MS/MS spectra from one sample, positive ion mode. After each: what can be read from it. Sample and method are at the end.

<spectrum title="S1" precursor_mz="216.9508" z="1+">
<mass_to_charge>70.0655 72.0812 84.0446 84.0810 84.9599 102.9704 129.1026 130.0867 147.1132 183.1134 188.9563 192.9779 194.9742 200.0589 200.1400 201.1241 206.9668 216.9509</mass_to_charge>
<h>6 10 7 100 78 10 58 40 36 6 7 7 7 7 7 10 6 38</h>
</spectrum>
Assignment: No confident formula. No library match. tR 0.2 min.

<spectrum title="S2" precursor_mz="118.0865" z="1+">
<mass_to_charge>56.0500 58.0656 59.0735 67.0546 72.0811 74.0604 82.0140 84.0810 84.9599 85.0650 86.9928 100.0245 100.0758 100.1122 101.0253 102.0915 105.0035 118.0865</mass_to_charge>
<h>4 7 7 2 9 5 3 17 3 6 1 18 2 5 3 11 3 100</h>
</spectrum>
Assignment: The ion is C5H12NO2+. tR 0.2 min.

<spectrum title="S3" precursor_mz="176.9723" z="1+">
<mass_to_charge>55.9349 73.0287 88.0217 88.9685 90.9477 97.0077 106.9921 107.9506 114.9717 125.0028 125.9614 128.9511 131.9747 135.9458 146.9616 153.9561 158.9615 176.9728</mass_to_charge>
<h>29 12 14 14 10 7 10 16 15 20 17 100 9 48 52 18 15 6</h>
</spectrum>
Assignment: Reads as inorganic or metal-containing ion. tR 0.1 min.

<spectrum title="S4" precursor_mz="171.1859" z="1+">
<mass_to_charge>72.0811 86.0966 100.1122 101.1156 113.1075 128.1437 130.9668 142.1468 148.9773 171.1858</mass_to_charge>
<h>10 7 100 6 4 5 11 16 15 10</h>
<ion>"C4H10N+ loss of C6H13N" "C5H12N+ loss of C5H11N" "C6H14N+ loss of C4H9N" "" "C6H13N2+ loss of C4H10" "C8H18N+ loss of C2H5N" "" "" "" "precursor"</ion>
</spectrum>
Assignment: Likely formula C10H22N2 ([M+H]+, ion C10H23N2+). tR 0.1 min.
Chance of each structure for C10H22N2 [M+H]+: N,N,N',N'-tetraethylethene-1,2-diamine, CCN(C=CN(CC)CC)CC 0.17; something else 0.83

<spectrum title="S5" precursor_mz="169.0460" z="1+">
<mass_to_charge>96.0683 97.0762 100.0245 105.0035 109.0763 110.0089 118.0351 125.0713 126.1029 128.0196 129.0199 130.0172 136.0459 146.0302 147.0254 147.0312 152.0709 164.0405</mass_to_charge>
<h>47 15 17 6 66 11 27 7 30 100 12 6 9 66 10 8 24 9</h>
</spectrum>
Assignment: Reads as magnesium adduct ion (MgC5H9N2O3+). This scan alone may not settle the call. tR 0.2 min.

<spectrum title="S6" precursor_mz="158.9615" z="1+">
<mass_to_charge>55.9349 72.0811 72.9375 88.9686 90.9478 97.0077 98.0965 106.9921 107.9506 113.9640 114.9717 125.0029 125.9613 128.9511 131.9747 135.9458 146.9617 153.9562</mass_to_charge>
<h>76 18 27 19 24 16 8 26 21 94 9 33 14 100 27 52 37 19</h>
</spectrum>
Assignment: Reads as inorganic or metal-containing ion. tR 0.1 min.

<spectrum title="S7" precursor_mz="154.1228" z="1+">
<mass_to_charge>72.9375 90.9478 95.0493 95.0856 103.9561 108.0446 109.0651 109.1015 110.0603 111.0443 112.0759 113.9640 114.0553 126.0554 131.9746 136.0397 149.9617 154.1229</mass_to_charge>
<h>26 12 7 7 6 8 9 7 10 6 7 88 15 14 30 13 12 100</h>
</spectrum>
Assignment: Best ion formula, uncertain: C9H16NO+. This scan alone may not settle the call. Much of the strong signal is not assigned to this ion. tR 0.1 min.

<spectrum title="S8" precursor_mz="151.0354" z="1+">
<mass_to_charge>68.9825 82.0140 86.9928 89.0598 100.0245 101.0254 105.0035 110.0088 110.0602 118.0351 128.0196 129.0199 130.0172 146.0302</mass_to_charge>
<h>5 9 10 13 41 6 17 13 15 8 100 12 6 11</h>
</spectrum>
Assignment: Reads as magnesium adduct ion (MgC5H7N2O2+). tR 0.1 min.

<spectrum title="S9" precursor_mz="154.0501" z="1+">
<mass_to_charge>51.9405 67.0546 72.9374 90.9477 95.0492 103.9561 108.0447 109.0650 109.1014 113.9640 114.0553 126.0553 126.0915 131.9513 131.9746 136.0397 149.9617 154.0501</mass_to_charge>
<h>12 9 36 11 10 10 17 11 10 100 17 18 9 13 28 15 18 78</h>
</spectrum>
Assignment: Likely formula C7H7NO3 ([M+H]+, ion C7H8NO3+). tR 0.1 min.

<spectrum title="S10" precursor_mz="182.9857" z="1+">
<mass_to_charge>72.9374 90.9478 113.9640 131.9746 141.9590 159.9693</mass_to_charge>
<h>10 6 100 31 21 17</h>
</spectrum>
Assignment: Reads as inorganic or metal-containing ion. tR 0.1 min.

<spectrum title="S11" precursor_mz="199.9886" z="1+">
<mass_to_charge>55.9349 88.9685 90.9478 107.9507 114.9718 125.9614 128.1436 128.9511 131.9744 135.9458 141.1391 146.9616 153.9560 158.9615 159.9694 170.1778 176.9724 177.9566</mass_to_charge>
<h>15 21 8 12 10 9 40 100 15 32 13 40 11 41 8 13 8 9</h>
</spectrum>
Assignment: Reads as inorganic or metal-containing ion. tR 0.1 min.

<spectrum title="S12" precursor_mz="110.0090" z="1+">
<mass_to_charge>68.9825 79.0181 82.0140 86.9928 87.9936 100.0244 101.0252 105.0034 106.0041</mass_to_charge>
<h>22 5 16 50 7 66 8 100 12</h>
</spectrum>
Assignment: Reads as magnesium adduct ion (MgC3H4NO2+). tR 0.2 min.

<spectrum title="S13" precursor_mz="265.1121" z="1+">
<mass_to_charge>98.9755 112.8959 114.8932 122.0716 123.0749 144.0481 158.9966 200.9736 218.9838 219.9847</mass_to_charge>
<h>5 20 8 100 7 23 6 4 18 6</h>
<ion>"" "" "" "C6H8N3+ loss of C6H9NOS" "" "C6H10NOS+ loss of C6H7N3" "" "" "" ""</ion>
</spectrum>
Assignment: The ion is C12H17N4OS+. Class: Diazines. This scan alone may not settle the call. tR 0.2 min.

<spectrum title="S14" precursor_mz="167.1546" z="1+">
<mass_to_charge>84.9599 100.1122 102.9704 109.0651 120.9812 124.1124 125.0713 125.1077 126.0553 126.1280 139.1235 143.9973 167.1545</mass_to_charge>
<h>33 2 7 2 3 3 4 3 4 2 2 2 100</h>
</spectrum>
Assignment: Best ion formula, uncertain: C10H19N2+. The call may need more than this one scan. tR 0.1 min.

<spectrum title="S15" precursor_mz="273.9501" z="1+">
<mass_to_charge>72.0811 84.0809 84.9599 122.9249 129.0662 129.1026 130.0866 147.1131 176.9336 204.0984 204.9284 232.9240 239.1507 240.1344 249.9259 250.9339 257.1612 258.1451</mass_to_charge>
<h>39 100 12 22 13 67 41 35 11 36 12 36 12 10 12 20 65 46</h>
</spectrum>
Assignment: Reads as inorganic or metal-containing ion. This scan alone may not settle the call. tR 0.2 min.

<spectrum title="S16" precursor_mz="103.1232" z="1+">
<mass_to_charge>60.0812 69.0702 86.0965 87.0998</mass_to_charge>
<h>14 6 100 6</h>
<ion>"C3H10N+ loss of C2H5N" "" "C5H12N+ loss of NH3" ""</ion>
</spectrum>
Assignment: [M+H]+ of C5H14N2, probably Cadaverine, NCCCCCN. Class: Organonitrogen compounds. tR 0.2 min.
Chance of each structure for C5H14N2 [M+H]+: Cadaverine, NCCCCCN 0.74; something else 0.26

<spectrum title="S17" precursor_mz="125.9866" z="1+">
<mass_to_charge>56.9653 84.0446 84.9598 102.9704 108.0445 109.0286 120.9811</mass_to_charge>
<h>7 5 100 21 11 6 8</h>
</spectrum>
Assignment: Reads as calcium adduct ion (CaC3H4NO2+). tR 0.1 min.

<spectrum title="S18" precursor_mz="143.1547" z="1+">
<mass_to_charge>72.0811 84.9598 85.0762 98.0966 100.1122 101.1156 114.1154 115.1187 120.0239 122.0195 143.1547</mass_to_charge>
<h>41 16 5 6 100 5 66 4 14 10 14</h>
<ion>"C4H10N+ loss of C4H9N" "" "C4H9N2+ loss of C4H10" "C6H12N+ loss of C2H7N" "C6H14N+ loss of C2H5N" "" "" "" "" "" "precursor"</ion>
</spectrum>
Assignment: Likely formula C8H18N2 ([M+H]+, ion C8H19N2+). tR 0.1 min.

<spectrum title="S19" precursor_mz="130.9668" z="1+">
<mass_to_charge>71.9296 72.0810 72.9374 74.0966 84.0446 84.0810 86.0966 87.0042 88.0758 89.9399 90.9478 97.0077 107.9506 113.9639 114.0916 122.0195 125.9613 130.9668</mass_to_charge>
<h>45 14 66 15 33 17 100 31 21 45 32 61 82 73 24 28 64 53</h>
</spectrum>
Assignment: Reads as iron adduct ion (FeC2H5NO2+). tR 0.1 min.

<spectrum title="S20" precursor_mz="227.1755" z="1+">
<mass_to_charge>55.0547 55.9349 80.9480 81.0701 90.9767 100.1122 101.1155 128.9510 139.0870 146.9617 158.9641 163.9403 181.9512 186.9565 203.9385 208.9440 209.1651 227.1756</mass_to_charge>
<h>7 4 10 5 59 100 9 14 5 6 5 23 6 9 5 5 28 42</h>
<ion>"C4H7+ loss of C8H16N2O2" "" "" "C6H9+ loss of C6H14N2O2" "" "C6H14N+ loss of C6H9NO2" "" "" "C7H11N2O+ loss of C5H12O" "" "" "" "" "" "" "" "C12H21N2O+ loss of H2O" "precursor"</ion>
</spectrum>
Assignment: Best ion formula, uncertain: C12H23N2O2+. tR 0.1 min.
Chance of each structure for C12H22N2O2 [M+H]+: 1,8-diazacyclotetradecane-2,7-dione, O=C1CCCCC(=O)NCCCCCCN1 0.24; something else 0.76

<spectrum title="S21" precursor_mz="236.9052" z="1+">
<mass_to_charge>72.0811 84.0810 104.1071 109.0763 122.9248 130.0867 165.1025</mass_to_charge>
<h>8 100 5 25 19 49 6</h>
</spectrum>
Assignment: No confident formula. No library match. tR 0.2 min.

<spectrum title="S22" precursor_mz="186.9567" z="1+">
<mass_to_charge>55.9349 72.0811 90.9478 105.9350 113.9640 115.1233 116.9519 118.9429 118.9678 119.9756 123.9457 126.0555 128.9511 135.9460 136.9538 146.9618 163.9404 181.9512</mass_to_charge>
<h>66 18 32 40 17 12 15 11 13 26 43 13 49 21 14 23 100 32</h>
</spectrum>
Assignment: Reads as inorganic or metal-containing ion. tR 0.1 min.

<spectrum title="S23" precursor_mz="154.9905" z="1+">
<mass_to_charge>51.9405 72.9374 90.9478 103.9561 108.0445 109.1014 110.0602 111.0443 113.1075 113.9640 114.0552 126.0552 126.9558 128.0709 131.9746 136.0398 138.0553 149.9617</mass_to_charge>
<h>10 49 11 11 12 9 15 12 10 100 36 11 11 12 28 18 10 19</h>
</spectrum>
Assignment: Reads as iron adduct ion (FeC4H7N2O+). tR 0.1 min.

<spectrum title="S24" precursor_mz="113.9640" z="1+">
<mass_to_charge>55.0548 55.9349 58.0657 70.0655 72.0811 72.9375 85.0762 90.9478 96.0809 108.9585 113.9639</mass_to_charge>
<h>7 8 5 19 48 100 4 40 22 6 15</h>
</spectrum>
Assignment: Reads as iron adduct ion (FeC2H4NO+). This scan alone may not settle the call. tR 0.1 min.

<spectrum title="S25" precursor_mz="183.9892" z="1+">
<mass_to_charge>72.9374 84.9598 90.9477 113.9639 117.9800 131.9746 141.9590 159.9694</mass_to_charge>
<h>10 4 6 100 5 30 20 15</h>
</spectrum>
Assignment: Reads as inorganic or metal-containing ion. tR 0.2 min.

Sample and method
Source: Homo sapiens
Mass spectrometer: Q Exactive
Preparation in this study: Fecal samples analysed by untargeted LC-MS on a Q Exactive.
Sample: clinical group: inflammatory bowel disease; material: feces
Dataset: IBD Stool Samples Metabolomics
MassIVE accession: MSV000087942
